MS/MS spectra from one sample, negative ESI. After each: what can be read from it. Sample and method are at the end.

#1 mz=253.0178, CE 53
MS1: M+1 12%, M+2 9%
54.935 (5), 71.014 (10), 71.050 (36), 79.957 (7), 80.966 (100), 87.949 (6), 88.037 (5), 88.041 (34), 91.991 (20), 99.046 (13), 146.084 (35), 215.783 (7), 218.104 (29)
Tentatively menadione sulfonic acid, CC1(S(=O)(=O)O)CC(=O)c2ccccc2C1=O (C11H10O5S, [M-H]-). RT 101 s.

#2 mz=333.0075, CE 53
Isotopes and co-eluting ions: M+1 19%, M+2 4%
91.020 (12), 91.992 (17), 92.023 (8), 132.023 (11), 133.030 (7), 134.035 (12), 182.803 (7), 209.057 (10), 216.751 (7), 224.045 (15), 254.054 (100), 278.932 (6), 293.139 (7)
Ion formula C15H9O7S-; adduct and structure open. This scan alone may not settle the call. Some main peaks are unassigned, so the spectrum may be mixed. RT 105 s.

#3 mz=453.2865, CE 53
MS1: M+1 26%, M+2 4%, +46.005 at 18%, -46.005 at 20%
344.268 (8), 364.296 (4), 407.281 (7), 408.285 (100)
Tentative composition C25H41O7-. RT 61 s.

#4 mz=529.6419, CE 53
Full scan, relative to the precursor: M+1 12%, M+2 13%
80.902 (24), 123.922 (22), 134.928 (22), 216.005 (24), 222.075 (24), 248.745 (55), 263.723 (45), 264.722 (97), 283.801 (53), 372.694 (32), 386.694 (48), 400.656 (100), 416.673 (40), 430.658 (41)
Reads as inorganic or metal-containing ion. Confidence 0.65. RT 41 s.

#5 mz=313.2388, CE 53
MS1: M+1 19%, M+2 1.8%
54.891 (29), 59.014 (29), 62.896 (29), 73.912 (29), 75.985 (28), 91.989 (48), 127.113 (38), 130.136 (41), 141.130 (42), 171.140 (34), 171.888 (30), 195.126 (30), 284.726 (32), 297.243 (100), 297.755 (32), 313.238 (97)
Tentative composition C18H33O4-. This scan alone may not settle the call. RT 58 s.

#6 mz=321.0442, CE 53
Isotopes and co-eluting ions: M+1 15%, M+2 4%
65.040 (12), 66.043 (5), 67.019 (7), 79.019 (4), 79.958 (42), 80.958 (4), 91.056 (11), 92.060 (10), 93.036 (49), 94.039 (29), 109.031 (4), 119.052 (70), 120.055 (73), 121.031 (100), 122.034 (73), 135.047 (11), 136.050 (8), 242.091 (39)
Likely formula C15H14O6S ([M-H]-, ion C15H13O6S-). RT 101 s.

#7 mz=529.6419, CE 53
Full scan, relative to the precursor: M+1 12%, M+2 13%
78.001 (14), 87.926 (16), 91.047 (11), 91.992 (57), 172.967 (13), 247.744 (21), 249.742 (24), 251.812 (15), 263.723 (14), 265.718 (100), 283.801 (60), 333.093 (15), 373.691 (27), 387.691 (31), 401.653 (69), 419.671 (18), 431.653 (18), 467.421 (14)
Reads as inorganic or metal-containing ion. Confidence 0.65. RT 41 s.

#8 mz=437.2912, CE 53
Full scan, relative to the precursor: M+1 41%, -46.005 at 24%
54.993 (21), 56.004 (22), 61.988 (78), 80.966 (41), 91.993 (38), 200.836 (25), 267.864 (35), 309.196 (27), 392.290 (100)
Ion formula C25H41O6-; adduct and structure open. This scan alone may not settle the call. Some main peaks are unassigned, so the spectrum may be mixed. RT 81 s.

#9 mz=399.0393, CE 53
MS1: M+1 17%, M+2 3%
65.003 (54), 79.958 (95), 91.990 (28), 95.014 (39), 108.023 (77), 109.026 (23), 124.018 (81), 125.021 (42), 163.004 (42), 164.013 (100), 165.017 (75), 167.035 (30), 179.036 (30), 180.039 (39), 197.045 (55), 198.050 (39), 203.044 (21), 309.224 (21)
Tentative composition C16H15O10S-. RT 117 s.

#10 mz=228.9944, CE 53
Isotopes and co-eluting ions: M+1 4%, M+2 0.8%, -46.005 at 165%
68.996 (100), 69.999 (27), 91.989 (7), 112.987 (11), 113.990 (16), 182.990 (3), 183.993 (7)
Ion formula C4H3F6O4-; adduct and structure open. Class: Organooxygen compounds. This scan alone may not settle the call. Confidence 0.97. RT 78 s.
Peak assignments: 68.996: CF3-

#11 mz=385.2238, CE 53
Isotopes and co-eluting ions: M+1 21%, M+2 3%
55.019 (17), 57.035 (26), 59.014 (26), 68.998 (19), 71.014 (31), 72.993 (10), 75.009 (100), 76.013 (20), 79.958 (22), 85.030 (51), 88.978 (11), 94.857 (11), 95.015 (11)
Tentative composition C20H33O7-. Confidence 0.67. RT 95 s.
Peak assignments: 55.019: C3H3O- | 57.035: C3H5O- | 59.014: C2H3O2- | 68.998: C3HO2- | 71.014: C3H3O2- | 72.993: C2HO3- | 75.009: C2H3O3- | 85.030: C4H5O2-

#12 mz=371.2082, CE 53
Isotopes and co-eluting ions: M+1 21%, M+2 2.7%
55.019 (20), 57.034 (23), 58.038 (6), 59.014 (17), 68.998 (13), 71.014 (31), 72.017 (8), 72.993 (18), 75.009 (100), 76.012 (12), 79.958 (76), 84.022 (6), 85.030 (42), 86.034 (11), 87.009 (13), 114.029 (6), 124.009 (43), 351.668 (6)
Tentative composition C19H31O7-. This scan alone may not settle the call. Confidence 0.69. RT 94 s.
Peak assignments: 55.019: C3H3O- | 57.034: C3H5O- | 59.014: C2H3O2- | 68.998: C3HO2- | 71.014: C3H3O2- | 72.993: C2HO3- | 75.009: C2H3O3- | 85.030: C4H5O2- | 87.009: C3H3O3-

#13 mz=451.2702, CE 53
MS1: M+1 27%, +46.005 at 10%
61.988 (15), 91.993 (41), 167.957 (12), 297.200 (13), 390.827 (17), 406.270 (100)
Ion formula C25H39O7-; adduct and structure open. This scan alone may not settle the call. RT 75 s.

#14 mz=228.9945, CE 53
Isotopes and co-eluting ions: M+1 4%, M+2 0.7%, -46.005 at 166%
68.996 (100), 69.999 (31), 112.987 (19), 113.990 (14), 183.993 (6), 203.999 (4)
Ion formula C4H3F6O4-; adduct and structure open. Class: Organooxygen compounds. This scan alone may not settle the call. Confidence 0.97. RT 31 s.
Peak assignments: 68.996: CF3-

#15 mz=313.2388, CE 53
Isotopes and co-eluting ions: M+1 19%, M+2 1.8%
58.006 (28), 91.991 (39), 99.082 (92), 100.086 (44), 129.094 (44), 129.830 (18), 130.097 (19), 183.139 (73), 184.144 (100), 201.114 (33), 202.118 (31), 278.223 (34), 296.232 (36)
Ion formula C18H33O4-; adduct and structure open. RT 58 s.

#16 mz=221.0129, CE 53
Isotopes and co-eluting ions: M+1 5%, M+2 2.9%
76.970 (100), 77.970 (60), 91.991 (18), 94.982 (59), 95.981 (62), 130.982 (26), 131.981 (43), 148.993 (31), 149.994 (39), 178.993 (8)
Reads as inorganic or metal-containing ion. Confidence 0.80. RT 78 s.

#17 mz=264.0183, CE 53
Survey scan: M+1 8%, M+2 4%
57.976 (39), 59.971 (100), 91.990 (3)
Reads as inorganic or metal-containing ion. This scan alone may not settle the call. Confidence 0.78. RT 123 s.

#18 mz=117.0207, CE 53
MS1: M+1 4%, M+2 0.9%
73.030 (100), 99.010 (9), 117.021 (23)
Reads as inorganic or metal-containing ion. This scan alone may not settle the call. Confidence 0.78. RT 111 s.

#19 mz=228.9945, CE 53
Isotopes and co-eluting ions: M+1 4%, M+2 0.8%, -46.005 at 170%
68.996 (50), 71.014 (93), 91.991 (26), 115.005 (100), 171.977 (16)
Ion formula C4H3F6O4-; adduct and structure open. Class: Organooxygen compounds. This scan alone may not settle the call. Confidence 0.97. RT 140 s.
Peak assignments: 68.996: CF3- | 71.014: C3H3O2-

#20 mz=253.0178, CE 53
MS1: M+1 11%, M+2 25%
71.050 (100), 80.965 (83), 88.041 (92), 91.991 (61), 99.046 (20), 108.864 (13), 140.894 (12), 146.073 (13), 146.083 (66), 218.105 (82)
Ion formula C11H9O5S-; adduct and structure open. Some main peaks are unassigned, so the spectrum may be mixed. RT 104 s.

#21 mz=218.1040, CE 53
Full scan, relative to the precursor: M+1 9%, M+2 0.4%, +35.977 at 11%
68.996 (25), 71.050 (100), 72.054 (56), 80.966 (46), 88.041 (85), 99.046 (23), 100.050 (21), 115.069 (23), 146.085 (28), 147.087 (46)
Tentatively pantothenic acid, CC(C)(CO)C(O)C(=O)NCCC(=O)O (C9H17NO5, [M-H]-). Some main peaks are unassigned, so the spectrum may be mixed. RT 104 s.

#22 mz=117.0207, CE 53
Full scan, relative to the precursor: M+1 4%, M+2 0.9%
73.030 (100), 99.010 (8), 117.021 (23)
Tentative composition C5HN4-. This ion alone may not settle the call. RT 133 s.

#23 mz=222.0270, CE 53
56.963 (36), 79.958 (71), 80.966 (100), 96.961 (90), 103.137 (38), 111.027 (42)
Reads as inorganic or metal-containing ion. Confidence 0.65. RT 91 s.

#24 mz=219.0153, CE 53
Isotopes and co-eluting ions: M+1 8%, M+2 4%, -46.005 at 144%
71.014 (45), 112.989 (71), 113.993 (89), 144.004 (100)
Tentative composition C7H7O8-. This ion alone may not settle the call. Some main peaks are unassigned, so the spectrum may be mixed. RT 127 s.

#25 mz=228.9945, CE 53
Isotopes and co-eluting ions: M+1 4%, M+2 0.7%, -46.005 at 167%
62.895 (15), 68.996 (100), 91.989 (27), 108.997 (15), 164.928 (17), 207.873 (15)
Ion formula C4H3F6O4-; adduct and structure open. Class: Organooxygen compounds. This scan alone may not settle the call. Confidence 0.96. RT 25 s.
Peak assignments: 68.996: CF3-

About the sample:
Organism or sample type: Mus musculus
Instrument: Thermo Q Exactive Orbitrap
Preparation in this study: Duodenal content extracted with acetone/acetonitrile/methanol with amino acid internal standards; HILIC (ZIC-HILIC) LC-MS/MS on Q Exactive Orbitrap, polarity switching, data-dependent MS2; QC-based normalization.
Run details: material: duodenum intestinal content; chromatography: HILIC; Merck SeQuant ZIC-HILIC (150 x 2.1 mm, 5 µm)
Project: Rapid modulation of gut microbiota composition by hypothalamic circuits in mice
